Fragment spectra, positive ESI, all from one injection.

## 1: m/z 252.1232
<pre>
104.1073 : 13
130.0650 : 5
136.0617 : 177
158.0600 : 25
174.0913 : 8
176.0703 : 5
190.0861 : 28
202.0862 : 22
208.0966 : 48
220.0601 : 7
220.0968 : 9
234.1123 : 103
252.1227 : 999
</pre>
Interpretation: Best ion formula, uncertain: C13H18NO4+. This ion alone may not settle the call. Estimated probability 0.87. tR 0.7 min.
Assigned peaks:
  104.1073 C5H14NO+ (loss of C8H4O3)
  158.0600 C10H8NO+ (loss of C3H10O3)
  174.0913 C11H12NO+ (loss of C2H6O3)
  190.0861 C11H12NO2+ (loss of C2H6O2)
  202.0862 C12H12NO2+ (loss of CH6O2)
  208.0966 C11H14NO3+ (loss of C2H4O)
  220.0968 C12H14NO3+ (loss of CH4O)
  234.1123 C13H16NO3+ (loss of H2O)
  252.1227 precursor

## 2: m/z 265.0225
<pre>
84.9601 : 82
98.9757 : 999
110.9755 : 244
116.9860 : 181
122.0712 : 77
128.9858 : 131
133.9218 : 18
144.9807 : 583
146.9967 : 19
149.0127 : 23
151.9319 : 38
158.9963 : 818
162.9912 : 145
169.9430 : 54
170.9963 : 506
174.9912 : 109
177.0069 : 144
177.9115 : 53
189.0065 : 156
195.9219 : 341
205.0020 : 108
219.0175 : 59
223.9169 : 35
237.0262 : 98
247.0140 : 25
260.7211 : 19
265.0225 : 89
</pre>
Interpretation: Probably not a sample metabolite as such: calcium adduct ion, CaC7H13O8+. Estimated probability 0.97. tR 0.8 min.

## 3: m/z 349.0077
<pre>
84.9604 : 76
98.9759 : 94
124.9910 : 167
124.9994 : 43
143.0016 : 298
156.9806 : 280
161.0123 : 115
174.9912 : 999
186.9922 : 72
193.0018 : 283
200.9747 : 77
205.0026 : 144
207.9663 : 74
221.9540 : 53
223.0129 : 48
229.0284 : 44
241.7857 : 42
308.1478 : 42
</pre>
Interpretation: Reads as metal adduct ion. Estimated probability 0.57. tR 0.9 min.

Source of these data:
Sample origin: Stachytarpheta cayennensis
Instrument: Q Exactive
Preparation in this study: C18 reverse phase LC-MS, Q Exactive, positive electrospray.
Sample: method: C18 reverse phase, positive mode, Q Exactive; extract: methanol-water (4:1); material: plant; latitude and longitude as deposited: 21.59 N, 157.96 W
Title: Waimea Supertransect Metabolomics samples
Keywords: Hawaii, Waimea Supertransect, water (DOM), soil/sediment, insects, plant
